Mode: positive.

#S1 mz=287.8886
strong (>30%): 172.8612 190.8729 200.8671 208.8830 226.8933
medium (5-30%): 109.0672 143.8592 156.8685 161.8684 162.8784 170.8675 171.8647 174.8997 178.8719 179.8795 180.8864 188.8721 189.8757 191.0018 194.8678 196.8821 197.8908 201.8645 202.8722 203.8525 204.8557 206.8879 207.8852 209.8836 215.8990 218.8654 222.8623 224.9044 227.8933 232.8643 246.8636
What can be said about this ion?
Reads as inorganic or metal-containing ion. Eluted at 13.3 min.

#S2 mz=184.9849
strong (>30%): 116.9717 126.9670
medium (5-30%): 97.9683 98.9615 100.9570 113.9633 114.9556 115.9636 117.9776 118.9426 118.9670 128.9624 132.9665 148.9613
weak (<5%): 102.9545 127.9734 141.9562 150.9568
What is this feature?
Reads as inorganic or metal-containing ion. Eluted at 13.2 min.

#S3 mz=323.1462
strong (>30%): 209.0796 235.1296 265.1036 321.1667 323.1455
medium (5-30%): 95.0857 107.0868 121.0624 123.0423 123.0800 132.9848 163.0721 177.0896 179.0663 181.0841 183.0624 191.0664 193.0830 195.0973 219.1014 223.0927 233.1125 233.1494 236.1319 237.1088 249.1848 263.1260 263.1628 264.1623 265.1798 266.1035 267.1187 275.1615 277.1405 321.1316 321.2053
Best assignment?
Precursor loses CH2O2 to 277.1405. Best ion formula, uncertain: C15H24NaO6+. A better scan would help confirm this. Eluted at 13.1 min.

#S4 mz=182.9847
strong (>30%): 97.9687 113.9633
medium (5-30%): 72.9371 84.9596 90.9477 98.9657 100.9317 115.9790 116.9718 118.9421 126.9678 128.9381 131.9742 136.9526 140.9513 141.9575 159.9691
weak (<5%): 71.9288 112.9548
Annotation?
Reads as inorganic or metal-containing ion. Eluted at 13.3 min.

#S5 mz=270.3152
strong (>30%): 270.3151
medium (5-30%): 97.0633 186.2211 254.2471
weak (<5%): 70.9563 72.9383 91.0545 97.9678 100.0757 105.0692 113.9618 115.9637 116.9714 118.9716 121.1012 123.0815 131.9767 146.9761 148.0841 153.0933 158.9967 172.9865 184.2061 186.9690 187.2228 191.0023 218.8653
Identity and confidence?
Fragments: 186.2211 C12H28N+, 184.2061 C12H26N+. Ion formula C18H40N+; adduct and structure open. Eluted at 13.2 min.

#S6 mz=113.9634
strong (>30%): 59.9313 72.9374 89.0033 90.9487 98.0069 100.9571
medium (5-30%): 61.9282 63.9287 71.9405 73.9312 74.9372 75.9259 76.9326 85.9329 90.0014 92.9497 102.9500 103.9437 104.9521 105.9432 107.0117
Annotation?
Reads as inorganic or metal-containing ion. Eluted at 13.3 min.

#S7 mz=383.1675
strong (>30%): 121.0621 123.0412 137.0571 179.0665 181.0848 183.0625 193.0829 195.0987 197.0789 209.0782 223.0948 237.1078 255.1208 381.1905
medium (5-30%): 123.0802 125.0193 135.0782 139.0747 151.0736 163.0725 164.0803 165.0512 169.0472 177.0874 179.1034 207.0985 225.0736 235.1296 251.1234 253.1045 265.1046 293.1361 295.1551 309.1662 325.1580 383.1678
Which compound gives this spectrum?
Precursor loses C2H2O3 to 309.1662, C5H8O4 to 251.1234. Fragments: 183.0625 C7H12NaO4+, 121.0621 C6H10NaO+. Likely formula C17H28O8 ([M+Na]+, ion C17H28NaO8+). Eluted at 13.1 min.

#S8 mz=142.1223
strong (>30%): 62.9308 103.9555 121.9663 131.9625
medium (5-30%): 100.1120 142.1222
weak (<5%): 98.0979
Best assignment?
Precursor loses C2H2O to 100.1120. Best ion formula, uncertain: C8H16NO+. A better scan would help confirm this. Some main peaks are unassigned, so the spectrum may be mixed. Eluted at 13.2 min.

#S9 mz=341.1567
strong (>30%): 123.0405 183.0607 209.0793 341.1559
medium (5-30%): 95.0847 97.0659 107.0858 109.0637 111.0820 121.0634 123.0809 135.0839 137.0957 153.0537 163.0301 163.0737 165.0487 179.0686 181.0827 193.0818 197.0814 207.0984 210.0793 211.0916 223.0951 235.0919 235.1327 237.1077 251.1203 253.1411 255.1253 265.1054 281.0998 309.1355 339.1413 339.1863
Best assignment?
Best ion formula, uncertain: C15H26NaO7+. Another ion of the same compound would help confirm this. Eluted at 13.1 min.

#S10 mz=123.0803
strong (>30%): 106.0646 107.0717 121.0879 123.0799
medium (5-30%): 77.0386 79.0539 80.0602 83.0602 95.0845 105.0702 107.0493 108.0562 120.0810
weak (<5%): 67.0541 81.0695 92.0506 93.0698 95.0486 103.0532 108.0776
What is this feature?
Precursor loses H2O to 105.0702, C2H6O to 77.0386. Fragments with one fitting formula: 107.0493 C7H7O+, 79.0539 C6H7+, 77.0386 C6H5+. Eluted at 13.2 min.

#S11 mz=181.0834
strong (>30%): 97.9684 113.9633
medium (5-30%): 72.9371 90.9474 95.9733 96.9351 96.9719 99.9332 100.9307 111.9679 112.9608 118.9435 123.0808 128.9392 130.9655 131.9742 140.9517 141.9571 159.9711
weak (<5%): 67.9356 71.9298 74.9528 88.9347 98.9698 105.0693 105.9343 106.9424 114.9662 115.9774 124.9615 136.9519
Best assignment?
Reads as inorganic or metal-containing ion. Eluted at 13.4 min.

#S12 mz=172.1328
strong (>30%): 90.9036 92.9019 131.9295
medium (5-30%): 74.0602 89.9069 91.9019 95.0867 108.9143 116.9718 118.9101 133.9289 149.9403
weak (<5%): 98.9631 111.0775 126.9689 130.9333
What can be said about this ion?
Best ion formula, uncertain: C9H18NO2+. Some main peaks are unassigned, so the spectrum may be mixed. Eluted at 13.2 min.

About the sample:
Source given for the study: food metagenome
Acquired on: maXis
Preparation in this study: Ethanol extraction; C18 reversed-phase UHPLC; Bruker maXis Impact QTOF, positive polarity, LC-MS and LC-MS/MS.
Setting: Amazon food
Method: C18 RP-UHPLC, maXis Impact, positive mode
Extract: ethanol
Material: food
Food: Pasta with cheese
Project: UrbanizationGradient Foods
Keywords: food, amazon
